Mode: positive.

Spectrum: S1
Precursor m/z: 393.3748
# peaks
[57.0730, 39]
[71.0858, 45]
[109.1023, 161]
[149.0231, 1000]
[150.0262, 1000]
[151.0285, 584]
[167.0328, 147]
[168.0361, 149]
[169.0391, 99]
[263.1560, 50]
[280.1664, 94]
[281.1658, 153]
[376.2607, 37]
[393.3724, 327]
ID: Ion formula probably C26H49O2+. This ion alone may not settle the call. Much of the strong signal is not assigned to this ion. Eluted at 277 s.

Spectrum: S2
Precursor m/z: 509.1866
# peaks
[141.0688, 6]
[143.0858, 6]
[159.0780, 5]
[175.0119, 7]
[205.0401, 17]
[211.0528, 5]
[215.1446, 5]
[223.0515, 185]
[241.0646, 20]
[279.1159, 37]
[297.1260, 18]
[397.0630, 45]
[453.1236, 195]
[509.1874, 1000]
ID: Likely metal adduct ion. Eluted at 284 s.

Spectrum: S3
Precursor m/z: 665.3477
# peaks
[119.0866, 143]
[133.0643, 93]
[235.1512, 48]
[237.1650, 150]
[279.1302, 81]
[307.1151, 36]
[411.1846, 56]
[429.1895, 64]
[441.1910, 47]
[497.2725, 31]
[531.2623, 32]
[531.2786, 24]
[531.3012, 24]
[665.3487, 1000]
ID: Small ions: 119.0866 C9H11+. Eluted at 260 s.

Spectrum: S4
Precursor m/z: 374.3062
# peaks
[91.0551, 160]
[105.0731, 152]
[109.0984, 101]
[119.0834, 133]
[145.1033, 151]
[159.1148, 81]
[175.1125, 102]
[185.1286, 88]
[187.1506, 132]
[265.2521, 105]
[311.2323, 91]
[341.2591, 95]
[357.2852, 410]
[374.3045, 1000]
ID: Composition C24H40NO2+; not identified further. Eluted at 257 s.

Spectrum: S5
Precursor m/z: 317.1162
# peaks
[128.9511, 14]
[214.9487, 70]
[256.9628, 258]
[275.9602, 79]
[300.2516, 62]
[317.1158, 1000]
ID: Ion formula probably C16H22KO4+. Eluted at 297 s.

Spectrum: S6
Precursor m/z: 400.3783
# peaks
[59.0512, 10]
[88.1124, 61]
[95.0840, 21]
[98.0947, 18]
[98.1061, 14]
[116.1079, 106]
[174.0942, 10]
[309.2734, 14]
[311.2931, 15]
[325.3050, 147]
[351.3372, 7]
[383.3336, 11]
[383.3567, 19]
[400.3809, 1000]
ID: Ion formula probably C24H50NO3+. A better scan would help confirm this. Eluted at 259 s.

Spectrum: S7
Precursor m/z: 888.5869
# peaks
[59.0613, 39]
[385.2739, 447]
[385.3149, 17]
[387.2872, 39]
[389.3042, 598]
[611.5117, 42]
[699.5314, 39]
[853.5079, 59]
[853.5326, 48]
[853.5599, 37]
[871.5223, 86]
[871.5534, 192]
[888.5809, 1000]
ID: Neutral losses: NH3 to 871.5534. Small ions: 59.0613 C2H7N2+. Eluted at 310 s.

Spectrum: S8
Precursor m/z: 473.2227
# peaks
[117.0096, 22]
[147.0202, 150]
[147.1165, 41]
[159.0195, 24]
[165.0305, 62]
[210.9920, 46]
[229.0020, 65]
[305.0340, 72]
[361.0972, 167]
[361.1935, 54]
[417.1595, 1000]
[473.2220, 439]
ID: Neutral losses: C4H8 to 417.1595. Tentative formulas, best first: C23H39O6P2+ 0.18. Eluted at 275 s.

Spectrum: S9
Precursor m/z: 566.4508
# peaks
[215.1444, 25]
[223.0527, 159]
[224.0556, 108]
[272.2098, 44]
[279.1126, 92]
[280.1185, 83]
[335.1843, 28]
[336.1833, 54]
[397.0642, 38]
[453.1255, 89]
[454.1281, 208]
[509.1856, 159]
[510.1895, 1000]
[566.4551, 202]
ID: Ion formula probably C30H65NO6P+. Eluted at 282 s.

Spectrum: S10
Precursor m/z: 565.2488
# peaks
[215.1433, 28]
[223.0511, 142] (C11H12O3P+)
[241.0617, 19]
[271.2055, 41] (C19H27O+)
[279.1147, 95] (C15H20O3P+)
[297.1286, 16]
[335.1789, 64]
[397.0626, 42] (C17H19O7P2+ (C12H24 lost))
[453.1233, 183] (C21H27O7P2+ (C8H16 lost))
[509.1872, 703] (C25H35O7P2+ (C4H8 lost))
[565.2514, 1000] (C29H43O7P2+ (precursor))
ID: Ion formula probably C29H43O7P2+. Eluted at 282 s.

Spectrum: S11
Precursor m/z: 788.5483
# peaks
[184.0725, 145] (C5H15NO4P+)
[262.2369, 40] (C14H32NO3+)
[337.2843, 40]
[398.4370, 58] (C26H56NO+)
[599.5035, 1000] (C39H67O4+ (C3H12NO6P lost))
[603.5311, 491] (C39H71O4+ (C3H8NO6P lost))
[603.5990, 53]
[625.3176, 103]
[708.5807, 353] (C42H78NO7+ (HPO3 lost))
[728.4187, 379]
[770.6132, 34]
[771.5032, 56]
[771.5286, 133]
[788.5366, 827] (C42H79NO10P+ (precursor))
ID: Ion C42H79NO10P+, likely [M+H]+ of C42H78NO10P; structure open. A better scan would help confirm this. Eluted at 312 s.

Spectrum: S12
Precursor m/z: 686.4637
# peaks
[113.1310, 29]
[149.0221, 208]
[167.0352, 62]
[205.0860, 65] (C12H13O3+)
[279.1613, 272] (C19H21NO+•)
[391.2845, 1000] (C24H39O4+)
[408.3167, 54]
[431.0869, 31]
[535.3939, 23]
[545.4646, 50]
[626.3339, 44]
[645.3043, 126]
[669.4270, 58]
[686.4617, 165] (C40H64NO8+ (precursor))
ID: Ion formula probably C40H64NO8+. This ion alone may not settle the call. Eluted at 314 s.

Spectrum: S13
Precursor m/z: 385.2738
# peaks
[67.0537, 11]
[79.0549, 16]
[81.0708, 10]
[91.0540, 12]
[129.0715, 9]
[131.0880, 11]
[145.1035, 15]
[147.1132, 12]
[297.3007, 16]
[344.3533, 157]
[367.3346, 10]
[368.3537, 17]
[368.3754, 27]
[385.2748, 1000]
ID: Ion formula probably C25H37O3+. A better scan would help confirm this. Eluted at 272 s.

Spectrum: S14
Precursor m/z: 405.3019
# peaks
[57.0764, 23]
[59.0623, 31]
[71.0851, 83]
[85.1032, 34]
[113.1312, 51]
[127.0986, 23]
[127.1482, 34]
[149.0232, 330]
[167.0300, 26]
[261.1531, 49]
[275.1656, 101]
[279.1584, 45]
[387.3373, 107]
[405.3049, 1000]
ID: Small ions: 127.1482 C9H19+, 71.0851 C5H11+. Eluted at 262 s.

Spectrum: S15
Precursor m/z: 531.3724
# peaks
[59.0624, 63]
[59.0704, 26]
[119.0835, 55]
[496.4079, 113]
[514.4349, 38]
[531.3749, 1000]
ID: Ion formula probably C31H52N2O3P+. This ion alone may not settle the call. Eluted at 280 s.

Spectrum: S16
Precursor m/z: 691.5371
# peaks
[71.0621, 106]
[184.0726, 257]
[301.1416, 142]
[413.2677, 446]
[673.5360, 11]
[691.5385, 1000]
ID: Tentative formulas, best first: C37H76N2O7P+ 0.12. Eluted at 293 s.

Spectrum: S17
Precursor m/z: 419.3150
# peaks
[57.0725, 44]
[71.0873, 134]
[85.1018, 127] (C6H13+)
[121.0241, 12]
[127.1473, 139] (C9H19+)
[147.1165, 13]
[148.1174, 13]
[149.0223, 537] (C8H5O3+)
[167.0333, 37] (C8H7O4+)
[275.1636, 192] (C17H23O3+ (C9H20O lost))
[281.1238, 12]
[293.1748, 101] (C17H25O4+ (C9H18 lost))
[363.0938, 13]
[419.3147, 1000] (C26H43O4+ (precursor))
ID: Likely Diisononyl phthalate, CC(C)CCCCCCOC(=O)c1ccccc1C(=O)OCCCCCCC(C)C or a close isomer (C26H42O4, [M+H]+). Eluted at 279 s.
Candidates for C26H42O4 [M+H]+, with the chance of each: Diisononyl phthalate, CC(C)CCCCCCOC(=O)c1ccccc1C(=O)OCCCCCCC(C)C: 0.76; Bis(3,5,5-trimethylhexyl) phthalate, CC(CCOC(=O)c1ccccc1C(=O)OCCC(C)CC(C)(C)C)CC(C)(C)C: 0.08; none of these: 0.16

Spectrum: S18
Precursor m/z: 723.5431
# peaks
[540.4756, 150]
[664.4679, 242] (C36H68NNaO6P+ (C3H9N lost))
[723.5427, 1000] (C39H77N2NaO6P+ (precursor))
ID: Tentatively the lipid SM 34:2;O2 (C39H77N2O6P, [M+Na]+). Eluted at 316 s.

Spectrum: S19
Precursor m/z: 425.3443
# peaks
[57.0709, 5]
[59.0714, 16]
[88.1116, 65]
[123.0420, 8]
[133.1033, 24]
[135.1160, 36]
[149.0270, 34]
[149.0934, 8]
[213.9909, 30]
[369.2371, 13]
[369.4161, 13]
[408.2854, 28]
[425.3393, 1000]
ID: Small ions: 88.1116 C5H14N+, 57.0709 C4H9+. Eluted at 303 s.

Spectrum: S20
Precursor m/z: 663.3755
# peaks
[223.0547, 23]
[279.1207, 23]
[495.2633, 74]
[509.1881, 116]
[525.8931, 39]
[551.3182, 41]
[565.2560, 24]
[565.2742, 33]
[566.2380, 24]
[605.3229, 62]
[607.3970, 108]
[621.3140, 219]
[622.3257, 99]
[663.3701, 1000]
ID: Ion formula probably C32H51N6O9+. This spectrum alone may not be enough to confirm it. Eluted at 279 s.

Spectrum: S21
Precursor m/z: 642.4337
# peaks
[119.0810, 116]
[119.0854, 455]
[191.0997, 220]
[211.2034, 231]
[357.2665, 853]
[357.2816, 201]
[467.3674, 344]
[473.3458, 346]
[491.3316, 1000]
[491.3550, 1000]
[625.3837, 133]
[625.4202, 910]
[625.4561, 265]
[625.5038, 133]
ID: Small ions: 119.0854 C9H11+, 119.0810 C4H11N2O2+. Eluted at 260 s.

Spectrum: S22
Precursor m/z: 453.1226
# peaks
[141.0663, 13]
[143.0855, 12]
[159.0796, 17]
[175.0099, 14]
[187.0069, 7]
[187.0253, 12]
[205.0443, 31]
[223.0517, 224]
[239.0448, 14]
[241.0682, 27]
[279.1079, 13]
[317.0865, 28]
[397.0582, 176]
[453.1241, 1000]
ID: Neutral losses: C4H8 to 397.0582. Small ions: 143.0855 C11H11+. Eluted at 284 s.

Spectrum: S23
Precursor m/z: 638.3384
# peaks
[215.1424, 59] (C15H19O+)
[223.0507, 75]
[271.2050, 117] (C19H27O+)
[279.1137, 107]
[335.1765, 169]
[453.1224, 142] (C21H27O7P2+ (C12H27N lost))
[509.1849, 316] (C25H35O7P2+ (C8H19N lost))
[565.2473, 447] (C29H43O7P2+ (C4H11N lost))
[621.3106, 1000] (C33H51O7P2+ (NH3 lost))
[622.3593, 69]
[622.7516, 71]
[622.9493, 56]
[623.1352, 74]
[638.3386, 109] (C33H54NO7P2+ (precursor))
ID: Ion formula probably C33H54NO7P2+. Eluted at 280 s.
Candidates for C33H50O7P2 [M+NH4]+, with the chance of each: CC(C)(C)c1ccc(OP2OCC3(CO2)COP(=O)(Oc2ccc(C(C)(C)C)cc2C(C)(C)C)OC3)c(C(C)(C)C)c1: 0.39; none of these: 0.61

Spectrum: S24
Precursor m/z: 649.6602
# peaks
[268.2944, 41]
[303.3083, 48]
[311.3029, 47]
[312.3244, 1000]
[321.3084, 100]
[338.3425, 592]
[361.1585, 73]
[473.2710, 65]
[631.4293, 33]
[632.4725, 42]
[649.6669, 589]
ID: Tentative formulas, best first: C42H85N2O2+ 0.22. Eluted at 271 s.

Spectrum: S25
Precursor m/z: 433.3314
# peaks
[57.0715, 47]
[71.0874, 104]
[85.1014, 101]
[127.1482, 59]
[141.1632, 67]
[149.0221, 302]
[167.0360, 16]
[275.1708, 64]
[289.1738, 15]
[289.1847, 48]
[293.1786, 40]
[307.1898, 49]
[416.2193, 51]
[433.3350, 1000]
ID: Small ions: 141.1632 C10H21+, 127.1482 C9H19+, 85.1014 C6H13+. Eluted at 303 s.

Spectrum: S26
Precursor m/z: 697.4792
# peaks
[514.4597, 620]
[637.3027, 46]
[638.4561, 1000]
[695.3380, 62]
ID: Ion formula probably C37H71NaO8P+. This ion alone may not settle the call. Eluted at 304 s.

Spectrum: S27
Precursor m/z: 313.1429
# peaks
[65.0386, 34]
[91.0559, 789]
[109.1199, 22]
[149.0223, 1000] (C8H5O3+ (C11H16O lost))
[205.0850, 359] (C12H13O3+ (C7H8O lost))
[281.2461, 36]
[296.1952, 31]
[296.2039, 37]
[313.1451, 609] (C19H21O4+ (precursor))
ID: Likely Benzyl butyl phthalate, CCCCOC(=O)c1ccccc1C(=O)OCc1ccccc1 or a close isomer (C19H20O4, [M+H]+). A better scan would help confirm this. Eluted at 303 s.
Candidates for C19H20O4 [M+H]+, with the chance of each: Benzyl butyl phthalate, CCCCOC(=O)c1ccccc1C(=O)OCc1ccccc1: 0.78; none of these: 0.22

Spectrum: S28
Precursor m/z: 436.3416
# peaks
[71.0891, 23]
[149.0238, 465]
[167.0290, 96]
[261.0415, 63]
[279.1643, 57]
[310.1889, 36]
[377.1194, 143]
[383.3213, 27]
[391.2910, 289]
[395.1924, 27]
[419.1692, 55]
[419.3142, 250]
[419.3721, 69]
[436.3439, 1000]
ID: Composition C26H46NO4+; not identified further. A better scan would help confirm this. Eluted at 311 s.

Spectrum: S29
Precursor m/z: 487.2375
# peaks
[97.0753, 23]
[147.0192, 76]
[147.1141, 30]
[165.0308, 44]
[210.9914, 57] (C5H9O5P2+)
[215.0807, 23]
[229.0031, 29]
[305.0355, 39]
[361.0972, 120] (C15H23O6P2+ (C9H18 lost))
[417.1573, 1000] (C19H31O6P2+ (C5H10 lost))
[487.2390, 466] (C24H41O6P2+ (precursor))
ID: Ion C24H41O6P2+, likely [M+H]+ of C24H40O6P2; structure open. Eluted at 308 s.
Candidates for C24H40O6P2 [M+H]+, with the chance of each: CC(C)(C)COP1OCC2(CO1)COP(Oc1ccc(C(C)(C)C)cc1C(C)(C)C)OC2 (in silico): 0.20; none of these: 0.80

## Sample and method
Run type: pooled QC
Dataset: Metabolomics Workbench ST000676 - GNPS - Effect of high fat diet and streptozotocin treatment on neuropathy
